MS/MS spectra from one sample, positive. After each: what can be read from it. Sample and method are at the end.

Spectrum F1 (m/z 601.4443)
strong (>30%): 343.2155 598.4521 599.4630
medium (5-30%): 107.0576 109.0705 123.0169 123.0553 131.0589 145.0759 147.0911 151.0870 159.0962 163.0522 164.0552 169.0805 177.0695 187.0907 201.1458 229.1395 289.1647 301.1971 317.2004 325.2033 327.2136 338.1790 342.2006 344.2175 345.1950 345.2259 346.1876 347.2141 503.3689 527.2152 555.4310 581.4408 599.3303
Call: Low-mass fragments fit 151.0870 C8H11N2O+, 123.0553 C6H7N2O+. No confident formula. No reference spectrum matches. tR 9.7 min.

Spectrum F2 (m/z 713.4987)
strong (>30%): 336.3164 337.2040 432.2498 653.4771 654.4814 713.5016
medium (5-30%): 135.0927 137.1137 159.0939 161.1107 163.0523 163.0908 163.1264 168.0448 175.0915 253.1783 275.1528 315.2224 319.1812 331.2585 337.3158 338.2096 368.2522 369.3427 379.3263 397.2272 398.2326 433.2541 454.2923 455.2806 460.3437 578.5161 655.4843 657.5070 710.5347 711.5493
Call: Neutral losses: C2H4O2 to 653.4771. No confident formula. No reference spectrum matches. tR 10.5 min.

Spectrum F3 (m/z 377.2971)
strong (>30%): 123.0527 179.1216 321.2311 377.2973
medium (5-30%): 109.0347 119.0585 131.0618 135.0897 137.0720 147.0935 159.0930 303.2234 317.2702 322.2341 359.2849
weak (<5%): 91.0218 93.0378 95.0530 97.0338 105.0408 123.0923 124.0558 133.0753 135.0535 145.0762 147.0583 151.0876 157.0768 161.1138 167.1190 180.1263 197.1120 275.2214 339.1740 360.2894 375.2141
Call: Neutral losses: H2O to 359.2849. No confident formula. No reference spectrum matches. tR 8.1 min.

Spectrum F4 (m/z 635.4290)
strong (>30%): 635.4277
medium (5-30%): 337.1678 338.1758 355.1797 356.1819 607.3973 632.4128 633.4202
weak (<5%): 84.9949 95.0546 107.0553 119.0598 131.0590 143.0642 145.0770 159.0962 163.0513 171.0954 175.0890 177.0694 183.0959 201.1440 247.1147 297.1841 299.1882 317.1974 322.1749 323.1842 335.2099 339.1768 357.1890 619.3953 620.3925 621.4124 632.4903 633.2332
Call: Neutral losses: C2H4 to 607.3973. Low-mass fragments fit 119.0598 C7H7N2+. No confident formula. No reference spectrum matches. tR 8.5 min.

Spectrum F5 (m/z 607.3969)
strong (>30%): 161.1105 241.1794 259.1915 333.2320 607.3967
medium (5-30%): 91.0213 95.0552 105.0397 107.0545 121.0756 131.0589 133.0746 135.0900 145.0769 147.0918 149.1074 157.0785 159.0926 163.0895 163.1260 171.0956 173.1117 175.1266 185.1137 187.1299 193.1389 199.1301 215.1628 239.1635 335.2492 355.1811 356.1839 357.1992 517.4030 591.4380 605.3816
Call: Low-mass fragments fit 149.1074 C9H13N2+, 121.0756 C7H9N2+. No confident formula. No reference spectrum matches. tR 7.9 min.

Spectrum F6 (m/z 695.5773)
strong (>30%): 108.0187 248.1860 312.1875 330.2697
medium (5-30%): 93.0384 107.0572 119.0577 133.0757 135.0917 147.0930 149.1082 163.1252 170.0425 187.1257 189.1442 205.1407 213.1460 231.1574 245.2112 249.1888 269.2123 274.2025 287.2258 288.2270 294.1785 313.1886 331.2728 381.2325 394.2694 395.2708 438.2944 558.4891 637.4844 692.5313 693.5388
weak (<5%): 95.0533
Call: Low-mass fragments fit 135.0917 C8H11N2+, 133.0757 C8H9N2+, 108.0187 C4H2N3O+. No confident formula. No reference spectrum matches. tR 10.2 min.

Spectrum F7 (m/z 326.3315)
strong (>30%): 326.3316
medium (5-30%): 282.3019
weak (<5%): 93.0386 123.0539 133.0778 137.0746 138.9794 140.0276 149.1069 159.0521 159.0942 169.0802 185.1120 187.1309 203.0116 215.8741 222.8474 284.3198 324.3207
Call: Neutral losses: C2H2O to 284.3198. No confident formula. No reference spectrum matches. tR 9.2 min.

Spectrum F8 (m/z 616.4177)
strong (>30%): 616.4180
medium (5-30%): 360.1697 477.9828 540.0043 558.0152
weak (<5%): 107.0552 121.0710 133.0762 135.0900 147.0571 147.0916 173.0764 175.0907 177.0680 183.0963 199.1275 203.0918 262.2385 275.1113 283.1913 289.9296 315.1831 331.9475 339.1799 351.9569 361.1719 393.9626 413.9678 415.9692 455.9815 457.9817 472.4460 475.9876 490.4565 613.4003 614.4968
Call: Low-mass fragments fit 133.0762 C8H9N2+. No confident formula. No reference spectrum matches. tR 8.1 min.

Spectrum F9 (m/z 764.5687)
strong (>30%): 764.5671 [precursor]
medium (5-30%): 340.2185 [C26H28+•] 341.2161 [C15H33O8+]
weak (<5%): 105.0404 131.0568 133.0732 135.0900 184.0541 187.0891 202.1070 [C9H16NO4+] 211.8982 213.9149 248.0196 313.2643 315.1833 321.3027 322.2050 329.1979 338.3329 355.1761 [C18H27O7+] 447.2775 449.2854 469.2967 478.2872 492.2781 507.1600 507.2596 510.3301 511.2948 587.4655 [C35H64NaO5+] 595.4288 697.4855 707.4620 761.5282 761.6036 762.5156
Call: Likely the lipid HexCer 36:2;O3 (C42H79NO9, [M+Na]+). This ion alone may not settle the call. Estimated probability 0.85. tR 9.7 min.

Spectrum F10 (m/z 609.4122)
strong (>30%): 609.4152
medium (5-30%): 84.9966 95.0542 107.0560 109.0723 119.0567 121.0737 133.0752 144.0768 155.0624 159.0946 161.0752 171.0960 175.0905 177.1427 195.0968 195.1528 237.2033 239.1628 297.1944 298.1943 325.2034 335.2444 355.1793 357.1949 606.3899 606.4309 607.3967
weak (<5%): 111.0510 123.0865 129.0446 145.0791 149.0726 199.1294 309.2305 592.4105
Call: Low-mass fragments fit 144.0768 C5H10N3O2+, 129.0446 C8H5N2+. No confident formula. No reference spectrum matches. tR 8.3 min.

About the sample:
Species: Sarcophyton trocheliophorum
Acquired on: maXis
Preparation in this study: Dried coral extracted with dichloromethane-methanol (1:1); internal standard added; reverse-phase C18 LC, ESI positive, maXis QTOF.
This injection: latitude and longitude as deposited: 7.31 N, 134.52 E; material: soft coral tissue, dried; extract: dichloromethane-methanol (1:1); method: C18 reverse phase, ESI positive, maXis
Study: Sarcophyton coral samples from Palau
